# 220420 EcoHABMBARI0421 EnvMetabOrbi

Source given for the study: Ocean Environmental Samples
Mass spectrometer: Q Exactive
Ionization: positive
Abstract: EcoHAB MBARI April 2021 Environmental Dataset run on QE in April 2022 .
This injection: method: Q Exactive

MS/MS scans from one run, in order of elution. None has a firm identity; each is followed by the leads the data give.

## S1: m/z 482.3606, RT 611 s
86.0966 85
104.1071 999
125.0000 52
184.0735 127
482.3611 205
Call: Probably LPC O-16:0, C24H52NO6P, as [M+H]+.
Annotated peaks: 482.3611 = C24H53NO6P+ precursor | 184.0735 = C5H15NO4P+ | 125.0000 = C2H6O4P+ | 104.1071 = C5H14NO+ | 86.0966 = C5H12N+

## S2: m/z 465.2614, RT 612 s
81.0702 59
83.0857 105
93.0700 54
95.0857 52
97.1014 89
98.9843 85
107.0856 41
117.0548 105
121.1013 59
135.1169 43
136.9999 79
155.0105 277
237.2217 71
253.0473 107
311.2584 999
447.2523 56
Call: Best ion formula, uncertain: C22H42O8P+.
Annotated peaks: 447.2523 = C22H40O7P+ | 311.2584 = C19H35O3+ | 253.0473 = C8H14O7P+ | 237.2217 = C16H29O+ | 155.0105 = C3H8O5P+ | 136.9999 = C3H6O4P+ | 135.1169 = C10H15+ | 121.1013 = C9H13+ | 117.0548 = C5H9O3+ | 107.0856 = C8H11+ | 98.9843 = H4O4P+ | 97.1014 = C7H13+ | 95.0857 = C7H11+ | 93.0700 = C7H9+ | 83.0857 = C6H11+ | 81.0702 = C6H9+

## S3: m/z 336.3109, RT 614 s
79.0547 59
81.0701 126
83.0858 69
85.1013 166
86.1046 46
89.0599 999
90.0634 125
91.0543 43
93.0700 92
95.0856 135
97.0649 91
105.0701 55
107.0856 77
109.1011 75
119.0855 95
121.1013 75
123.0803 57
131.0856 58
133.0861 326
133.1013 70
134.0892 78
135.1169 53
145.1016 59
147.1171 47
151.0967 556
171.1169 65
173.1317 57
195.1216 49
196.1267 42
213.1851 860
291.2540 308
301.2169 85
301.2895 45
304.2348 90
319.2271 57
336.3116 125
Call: [M+NH4]+ of C18H38O4; probably Triethylene Glycol Monododecyl Ether, CCCCCCCCCCCCOCCOCCOCCO or a near isomer.
Annotated peaks: 336.3116 = C18H42NO4+ precursor | 291.2540 = C16H35O4+ | 151.0967 = C6H15O4+ | 147.1171 = C11H15+ | 135.1169 = C10H15+ | 133.1013 = C10H13+ | 123.0803 = C8H11O+ | 121.1013 = C9H13+ | 119.0855 = C9H11+ | 109.1011 = C8H13+ | 107.0856 = C8H11+ | 105.0701 = C8H9+ | 97.0649 = C6H9O+ | 95.0856 = C7H11+ | 93.0700 = C7H9+ | 91.0543 = C7H7+ | 85.1013 = C6H13+ | 83.0858 = C6H11+ | 81.0701 = C6H9+ | 79.0547 = C6H7+
Candidates for C18H38O4 [M+NH4]+, with the chance of each: Triethylene Glycol Monododecyl Ether, CCCCCCCCCCCCOCCOCCOCCO: 0.43 | none of these: 0.57

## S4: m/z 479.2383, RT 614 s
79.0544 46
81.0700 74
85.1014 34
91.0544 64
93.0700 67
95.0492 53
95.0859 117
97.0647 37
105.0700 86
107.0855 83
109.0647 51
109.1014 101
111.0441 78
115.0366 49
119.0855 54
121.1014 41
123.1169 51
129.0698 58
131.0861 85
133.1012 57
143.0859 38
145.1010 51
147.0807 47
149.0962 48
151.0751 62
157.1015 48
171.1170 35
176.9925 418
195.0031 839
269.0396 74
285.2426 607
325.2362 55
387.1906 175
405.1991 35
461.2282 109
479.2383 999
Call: Ion C20H41NaO9P+, likely [M+Na]+ of C20H41O9P; structure open. Class: Glycerophospholipids.
Annotated peaks: 479.2383 = C20H41NaO9P+ precursor | 461.2282 = C20H39NaO8P+ | 387.1906 = C17H33NaO6P+ | 325.2362 = C17H34NaO4+ | 285.2426 = C17H33O3+ | 269.0396 = C6H15NaO8P+ | 195.0031 = C3H9NaO6P+ | 176.9925 = C3H7NaO5P+ | 171.1170 = C13H15+ | 157.1015 = C12H13+ | 151.0751 = C9H11O2+ | 149.0962 = C10H13O+ | 147.0807 = C10H11O+ | 145.1010 = C11H13+ | 143.0859 = C11H11+ | 133.1012 = C10H13+ | 131.0861 = C10H11+ | 129.0698 = C10H9+ | 123.1169 = C9H15+ | 121.1014 = C9H13+ | 119.0855 = C9H11+ | 115.0366 = C3H8NaO3+ | 111.0441 = C6H7O2+ | 109.1014 = C8H13+ | 109.0647 = C7H9O+ | 107.0855 = C8H11+ | 105.0700 = C8H9+ | 97.0647 = C6H9O+ | 95.0859 = C7H11+ | 95.0492 = C6H7O+ | 93.0700 = C7H9+ | 91.0544 = C7H7+ | 85.1014 = C6H13+ | 81.0700 = C6H9+ | 79.0544 = C6H7+

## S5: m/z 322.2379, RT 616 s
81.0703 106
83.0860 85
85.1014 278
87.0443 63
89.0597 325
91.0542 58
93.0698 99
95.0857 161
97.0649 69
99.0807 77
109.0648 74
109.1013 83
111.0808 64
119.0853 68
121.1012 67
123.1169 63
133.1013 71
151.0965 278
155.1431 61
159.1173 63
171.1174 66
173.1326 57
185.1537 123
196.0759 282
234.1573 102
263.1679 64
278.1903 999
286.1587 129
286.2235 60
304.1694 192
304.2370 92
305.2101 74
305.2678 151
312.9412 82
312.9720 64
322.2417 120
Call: Best ion formula, uncertain: C19H32NO3+.

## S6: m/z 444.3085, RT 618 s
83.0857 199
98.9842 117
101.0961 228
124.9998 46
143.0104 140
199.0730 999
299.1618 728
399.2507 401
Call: Ion C20H47NO7P+, likely [M+NH4]+ of C20H43O7P; structure open.
Annotated peaks: 399.2507 = C18H40O7P+ | 299.1618 = C12H28O6P+ | 199.0730 = C6H16O5P+ | 143.0104 = C2H8O5P+ | 124.9998 = C2H6O4P+ | 101.0961 = C6H13O+ | 98.9842 = H4O4P+ | 83.0857 = C6H11+
Candidates for C20H43O7P [M+NH4]+, with the chance of each: CCCCCCOCCOP(=O)(OCCOCCCC)OCCOCCCC (in silico): 0.10 | none of these: 0.90

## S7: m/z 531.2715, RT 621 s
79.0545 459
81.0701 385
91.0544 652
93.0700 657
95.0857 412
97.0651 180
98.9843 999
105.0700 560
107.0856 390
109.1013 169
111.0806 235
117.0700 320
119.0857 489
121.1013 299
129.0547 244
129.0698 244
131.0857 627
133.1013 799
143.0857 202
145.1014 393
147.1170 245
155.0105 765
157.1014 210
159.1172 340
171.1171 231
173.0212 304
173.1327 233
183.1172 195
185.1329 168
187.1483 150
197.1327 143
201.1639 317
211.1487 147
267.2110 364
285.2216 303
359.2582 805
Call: A weak lead: LPG 20:5, C26H43O9P, [M+H]+.
Annotated peaks: 359.2582 = C23H35O3+ | 285.2216 = C20H29O+ | 267.2110 = C20H27+ | 211.1487 = C16H19+ | 201.1639 = C15H21+ | 197.1327 = C15H17+ | 187.1483 = C14H19+ | 185.1329 = C14H17+ | 183.1172 = C14H15+ | 173.1327 = C13H17+ | 173.0212 = C3H10O6P+ | 171.1171 = C13H15+ | 159.1172 = C12H15+ | 157.1014 = C12H13+ | 155.0105 = C3H8O5P+ | 147.1170 = C11H15+ | 145.1014 = C11H13+ | 143.0857 = C11H11+ | 133.1013 = C10H13+ | 131.0857 = C10H11+ | 129.0698 = C10H9+ | 129.0547 = C6H9O3+ | 121.1013 = C9H13+ | 119.0857 = C9H11+ | 117.0700 = C9H9+ | 111.0806 = C7H11O+ | 109.1013 = C8H13+ | 107.0856 = C8H11+ | 105.0700 = C8H9+ | 98.9843 = H4O4P+ | 97.0651 = C6H9O+ | 95.0857 = C7H11+ | 93.0700 = C7H9+ | 91.0544 = C7H7+ | 81.0701 = C6H9+ | 79.0545 = C6H7+

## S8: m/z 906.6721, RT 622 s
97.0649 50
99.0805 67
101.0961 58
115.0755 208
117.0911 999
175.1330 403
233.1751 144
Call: Likely CC(O)COC(C)COC(C)COC(C)COC(C)COC(C)COC(C)COC(C)COC(C)COC(C)COC(C)COC(C)COC(C)COC(C)COC(C)CO (C45H92O16, [M+NH4]+). Class: Organooxygen compounds.
Annotated peaks: 233.1751 = C12H25O4+ | 175.1330 = C9H19O3+ | 117.0911 = C6H13O2+ | 115.0755 = C6H11O2+ | 101.0961 = C6H13O+ | 99.0805 = C6H11O+ | 97.0649 = C6H9O+
Candidates for C45H92O16 [M+NH4]+, with the chance of each: CC(O)COC(C)COC(C)COC(C)COC(C)COC(C)COC(C)COC(C)COC(C)COC(C)COC(C)COC(C)COC(C)COC(C)COC(C)CO: 0.77 | none of these: 0.23

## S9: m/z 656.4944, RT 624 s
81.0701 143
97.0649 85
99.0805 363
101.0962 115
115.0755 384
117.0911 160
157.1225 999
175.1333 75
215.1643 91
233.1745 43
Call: Ion C33H70NO11+, likely [M+NH4]+ of C33H66O11; structure open. Class: Organooxygen compounds.
Annotated peaks: 233.1745 = C12H25O4+ | 215.1643 = C12H23O3+ | 175.1333 = C9H19O3+ | 157.1225 = C9H17O2+ | 117.0911 = C6H13O2+ | 115.0755 = C6H11O2+ | 101.0962 = C6H13O+ | 99.0805 = C6H11O+ | 97.0649 = C6H9O+ | 81.0701 = C6H9+
Candidates for C33H66O11 [M+NH4]+, with the chance of each: C=CCOCC(C)OCC(C)OCC(C)OCC(C)OCC(C)OCC(C)OCC(C)OCC(C)OCC(C)OCC(C)O (in silico): 0.15 | C=CCOC(C)COC(C)COC(C)COC(C)COC(C)COC(C)COC(C)COC(C)COC(C)COC(C)CO (in silico): 0.05 | none of these: 0.80

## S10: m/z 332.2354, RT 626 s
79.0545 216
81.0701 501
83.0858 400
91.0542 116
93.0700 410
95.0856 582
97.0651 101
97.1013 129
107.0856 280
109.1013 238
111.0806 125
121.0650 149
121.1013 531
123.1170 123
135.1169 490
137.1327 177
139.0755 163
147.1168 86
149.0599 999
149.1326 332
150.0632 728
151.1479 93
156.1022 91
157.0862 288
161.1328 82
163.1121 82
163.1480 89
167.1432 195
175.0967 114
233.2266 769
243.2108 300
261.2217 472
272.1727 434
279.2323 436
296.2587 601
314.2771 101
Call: Neutral losses: HCl to 296.2587. By mass alone: 167.1432 C11H19O+, 163.1480 C12H19+, 163.1121 C11H15O+, 161.1328 C12H17+, 156.1022 C8H14NO2+, 151.1479 C11H19+, 149.1326 C11H17+, 147.1168 C11H15+, 139.0755 C8H11O2+, 137.1327 C10H17+, 135.1169 C10H15+, 123.1170 C9H15+, 121.1013 C9H13+, 121.0650 C8H9O+, 111.0806 C7H11O+, 109.1013 C8H13+, 107.0856 C8H11+, 97.1013 C7H13+, 97.0651 C6H9O+, 95.0856 C7H11+, 93.0700 C7H9+, 91.0542 C7H7+, 83.0858 C6H11+, 81.0701 C6H9+, 79.0545 C6H7+.

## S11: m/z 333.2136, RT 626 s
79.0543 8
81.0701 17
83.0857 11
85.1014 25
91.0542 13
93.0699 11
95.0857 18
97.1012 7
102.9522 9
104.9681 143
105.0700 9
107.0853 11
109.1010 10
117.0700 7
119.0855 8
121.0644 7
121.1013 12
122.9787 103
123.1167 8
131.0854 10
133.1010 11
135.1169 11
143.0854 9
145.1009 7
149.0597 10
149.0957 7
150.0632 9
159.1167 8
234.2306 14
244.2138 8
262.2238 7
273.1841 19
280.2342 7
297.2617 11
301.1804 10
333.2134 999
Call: By mass alone: 135.1169 C10H15+, 133.1010 C10H13+, 131.0854 C10H11+, 123.1167 C9H15+, 121.1013 C9H13+, 119.0855 C9H11+, 109.1010 C8H13+, 107.0853 C8H11+, 105.0700 C8H9+, 95.0857 C7H11+, 93.0699 C7H9+, 91.0542 C7H7+, 85.1014 C6H13+, 83.0857 C6H11+, 81.0701 C6H9+, 79.0543 C6H7+.

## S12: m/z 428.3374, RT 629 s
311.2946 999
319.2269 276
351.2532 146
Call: Best ion formula, uncertain: C24H46NO5+.
Annotated peaks: 351.2532 = C21H35O4+ | 311.2946 = C20H39O2+

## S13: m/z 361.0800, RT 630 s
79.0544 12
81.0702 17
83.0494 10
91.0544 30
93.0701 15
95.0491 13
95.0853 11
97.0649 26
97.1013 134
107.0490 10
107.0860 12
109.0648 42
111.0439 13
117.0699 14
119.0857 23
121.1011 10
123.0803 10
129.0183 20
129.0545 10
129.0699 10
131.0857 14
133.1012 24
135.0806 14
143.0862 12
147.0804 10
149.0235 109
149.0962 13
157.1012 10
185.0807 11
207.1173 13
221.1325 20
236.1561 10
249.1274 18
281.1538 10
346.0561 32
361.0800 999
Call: Tentative formulas, best first: C13H18N2O8P+ 0.51. The first would be C13H17N2O8P as [M+H]+. If C13H18N2O8P+: main product ions: 185.0807 C9H13O4+, 157.1012 C12H13+, 149.0962 C10H13O+, 149.0235 C8H5O3+, 147.0804 C10H11O+, 143.0862 C11H11+, 135.0806 C9H11O+, 133.1012 C10H13+, 131.0857 C10H11+, 129.0699 C10H9+, 129.0545 C6H9O3+, 129.0183 C5H5O4+, 123.0803 C8H11O+, 121.1011 C9H13+, 119.0857 C9H11+, 117.0699 C9H9+, 111.0439 C6H7O2+, 109.0648 C7H9O+, 107.0860 C8H11+, 107.0490 C7H7O+, 97.1013 C7H13+, 97.0649 C6H9O+, 95.0853 C7H11+, 95.0491 C6H7O+, 93.0701 C7H9+, 91.0544 C7H7+, 83.0494 C5H7O+, 81.0702 C6H9+, 79.0544 C6H7+.

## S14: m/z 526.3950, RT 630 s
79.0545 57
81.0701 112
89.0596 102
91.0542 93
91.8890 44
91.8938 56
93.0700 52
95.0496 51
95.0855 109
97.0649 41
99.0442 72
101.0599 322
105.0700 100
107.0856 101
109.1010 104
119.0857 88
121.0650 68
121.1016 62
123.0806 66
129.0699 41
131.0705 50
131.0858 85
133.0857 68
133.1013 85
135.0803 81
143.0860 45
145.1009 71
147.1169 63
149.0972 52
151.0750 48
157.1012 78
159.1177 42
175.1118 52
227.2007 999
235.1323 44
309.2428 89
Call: Tentative formulas, best first: C26H56NO9+ 0.56. The first would be C26H52O9 as [M+NH4]+. If C26H56NO9+: fragment formulas: 235.1323 C14H19O3+, 227.2007 C14H27O2+, 175.1118 C12H15O+, 159.1177 C12H15+, 157.1012 C12H13+, 151.0750 C9H11O2+, 149.0972 C10H13O+, 147.1169 C11H15+, 145.1009 C11H13+, 143.0860 C11H11+, 135.0803 C9H11O+, 133.1013 C10H13+, 133.0857 C6H13O3+, 131.0858 C10H11+, 131.0705 C6H11O3+, 129.0699 C10H9+, 123.0806 C8H11O+, 121.1016 C9H13+, 121.0650 C8H9O+, 119.0857 C9H11+, 109.1010 C8H13+, 107.0856 C8H11+, 105.0700 C8H9+, 101.0599 C5H9O2+, 99.0442 C5H7O2+, 97.0649 C6H9O+, 95.0855 C7H11+, 95.0496 C6H7O+, 93.0700 C7H9+, 91.0542 C7H7+, 89.0596 C4H9O2+, 81.0701 C6H9+, 79.0545 C6H7+.

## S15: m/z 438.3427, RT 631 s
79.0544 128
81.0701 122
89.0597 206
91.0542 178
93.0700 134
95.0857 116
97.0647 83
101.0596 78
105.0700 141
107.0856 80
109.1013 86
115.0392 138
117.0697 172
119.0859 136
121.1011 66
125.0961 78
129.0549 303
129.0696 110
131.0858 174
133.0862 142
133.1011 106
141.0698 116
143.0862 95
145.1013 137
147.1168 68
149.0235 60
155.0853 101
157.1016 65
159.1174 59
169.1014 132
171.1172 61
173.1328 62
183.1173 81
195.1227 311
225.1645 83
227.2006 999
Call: Tentatively CCCCCCCCCCCC(=O)OCCOCCOCCOCCOCCO or a related isomer (C22H44O7, [M+NH4]+).
Annotated peaks: 227.2006 = C14H27O2+ | 225.1645 = C17H21+ | 195.1227 = C8H19O5+ | 183.1173 = C14H15+ | 173.1328 = C13H17+ | 171.1172 = C13H15+ | 169.1014 = C13H13+ | 159.1174 = C12H15+ | 157.1016 = C12H13+ | 155.0853 = C12H11+ | 147.1168 = C11H15+ | 145.1013 = C11H13+ | 143.0862 = C11H11+ | 141.0698 = C11H9+ | 133.1011 = C10H13+ | 133.0862 = C6H13O3+ | 131.0858 = C10H11+ | 129.0696 = C10H9+ | 129.0549 = C6H9O3+ | 125.0961 = C8H13O+ | 121.1011 = C9H13+ | 119.0859 = C9H11+ | 117.0697 = C9H9+ | 115.0392 = C5H7O3+ | 109.1013 = C8H13+ | 107.0856 = C8H11+ | 105.0700 = C8H9+ | 101.0596 = C5H9O2+ | 97.0647 = C6H9O+ | 95.0857 = C7H11+ | 93.0700 = C7H9+ | 91.0542 = C7H7+ | 89.0597 = C4H9O2+ | 81.0701 = C6H9+ | 79.0544 = C6H7+
Candidates for C22H44O7 [M+NH4]+, with the chance of each: CCCCCCCCCCCC(=O)OCCOCCOCCOCCOCCO: 0.35 | none of these: 0.65
